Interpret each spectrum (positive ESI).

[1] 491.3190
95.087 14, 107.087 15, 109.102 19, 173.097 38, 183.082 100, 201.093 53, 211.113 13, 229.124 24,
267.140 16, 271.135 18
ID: Small ions: 109.102 C8H13+, 107.087 C8H11+, 95.087 C7H11+. Formula: undetermined. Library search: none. Observed at 442 s.

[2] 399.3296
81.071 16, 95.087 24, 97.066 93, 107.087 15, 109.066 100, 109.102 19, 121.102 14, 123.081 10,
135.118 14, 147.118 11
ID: Small ions: 109.102 C8H13+, 107.087 C8H11+, 95.087 C7H11+, 81.071 C6H9+. Formula: undetermined. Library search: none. Observed at 448 s.

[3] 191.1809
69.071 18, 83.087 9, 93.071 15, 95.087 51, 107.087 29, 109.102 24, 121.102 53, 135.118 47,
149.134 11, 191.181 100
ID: Small ions: 149.134 C11H17+, 109.102 C8H13+, 107.087 C8H11+, 95.087 C7H11+, 93.071 C7H9+, 83.087 C6H11+, 69.071 C5H9+. Formula: undetermined. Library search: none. Observed at 445 s.

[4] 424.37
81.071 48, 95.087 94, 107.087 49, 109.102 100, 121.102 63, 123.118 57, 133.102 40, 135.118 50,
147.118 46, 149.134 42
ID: Small ions: 149.134 C11H17+, 109.102 C8H13+, 107.087 C8H11+, 95.087 C7H11+, 81.071 C6H9+. Formula: undetermined. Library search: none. Observed at 447 s.

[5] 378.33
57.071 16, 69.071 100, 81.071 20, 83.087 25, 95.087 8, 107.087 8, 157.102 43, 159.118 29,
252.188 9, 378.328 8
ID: Small ions: 107.087 C8H11+, 95.087 C7H11+, 83.087 C6H11+, 81.071 C6H9+, 69.071 C5H9+, 57.071 C4H9+. Formula: undetermined. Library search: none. Observed at 441 s.

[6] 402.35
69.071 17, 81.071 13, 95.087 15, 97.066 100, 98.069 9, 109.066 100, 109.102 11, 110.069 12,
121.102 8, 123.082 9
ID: Small ions: 109.102 C8H13+, 95.087 C7H11+, 81.071 C6H9+, 69.071 C5H9+. Formula: undetermined. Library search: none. Observed at 442 s.

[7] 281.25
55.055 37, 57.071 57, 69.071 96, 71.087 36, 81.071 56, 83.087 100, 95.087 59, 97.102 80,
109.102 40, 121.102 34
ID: Small ions: 109.102 C8H13+, 97.102 C7H13+, 95.087 C7H11+, 83.087 C6H11+, 81.071 C6H9+, 71.087 C5H11+, 69.071 C5H9+, 57.071 C4H9+, 55.055 C4H7+. Formula: undetermined. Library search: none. Observed at 441 s.

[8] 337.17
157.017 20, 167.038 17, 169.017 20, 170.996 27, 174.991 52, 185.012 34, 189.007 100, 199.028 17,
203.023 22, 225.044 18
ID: Likely nickel adduct ion: NiC15H35O2S+. Estimated probability 0.66. Observed at 440 s.

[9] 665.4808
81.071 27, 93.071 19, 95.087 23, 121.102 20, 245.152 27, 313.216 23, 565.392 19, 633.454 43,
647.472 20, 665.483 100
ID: Small ions: 95.087 C7H11+, 93.071 C7H9+, 81.071 C6H9+. Formula: undetermined. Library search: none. Observed at 441 s.

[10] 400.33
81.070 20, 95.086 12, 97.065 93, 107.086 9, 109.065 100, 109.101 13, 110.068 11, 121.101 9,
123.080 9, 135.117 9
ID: Small ions: 81.070 C6H9+. Formula: undetermined. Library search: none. Observed at 449 s.

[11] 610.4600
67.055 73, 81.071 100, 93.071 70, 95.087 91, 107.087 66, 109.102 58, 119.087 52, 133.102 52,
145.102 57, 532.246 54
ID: Best ion formula, uncertain: C39H61O5+. The selected precursor is its M+1 isotope peak. Estimated probability 0.57. Observed at 446 s.

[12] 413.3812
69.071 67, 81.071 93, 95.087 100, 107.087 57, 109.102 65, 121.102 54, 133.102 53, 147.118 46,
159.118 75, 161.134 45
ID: Small ions: 109.102 C8H13+, 107.087 C8H11+, 95.087 C7H11+, 81.071 C6H9+, 69.071 C5H9+. Formula: undetermined. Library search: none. Observed at 447 s.

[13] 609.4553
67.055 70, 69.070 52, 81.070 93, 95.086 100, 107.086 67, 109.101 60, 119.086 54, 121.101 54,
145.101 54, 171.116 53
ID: Small ions: 81.070 C6H9+, 69.070 C5H9+, 67.055 C5H7+. Formula: undetermined. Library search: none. Observed at 449 s.

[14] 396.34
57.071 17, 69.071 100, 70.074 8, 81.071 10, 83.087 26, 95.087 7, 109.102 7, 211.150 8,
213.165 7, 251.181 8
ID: Small ions: 109.102 C8H13+, 95.087 C7H11+, 83.087 C6H11+, 81.071 C6H9+, 69.071 C5H9+, 57.071 C4H9+. Formula: undetermined. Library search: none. Observed at 441 s.

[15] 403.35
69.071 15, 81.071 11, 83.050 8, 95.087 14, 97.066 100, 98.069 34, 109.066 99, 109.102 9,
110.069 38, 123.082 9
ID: Small ions: 109.102 C8H13+, 95.087 C7H11+, 81.071 C6H9+, 69.071 C5H9+. Formula: undetermined. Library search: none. Observed at 439 s.

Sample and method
Sample origin: Euphorbiaceae
Instrument: Q-Exactive Plus
Preparation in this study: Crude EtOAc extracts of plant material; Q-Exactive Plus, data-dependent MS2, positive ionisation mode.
Extract: ethyl acetate
Material: plant crude extract
Setting: New Caledonia
Method: Q-Exactive Plus, ddMS2, positive mode
Project: New Caledonian Euphorbiaceae part1
Accession: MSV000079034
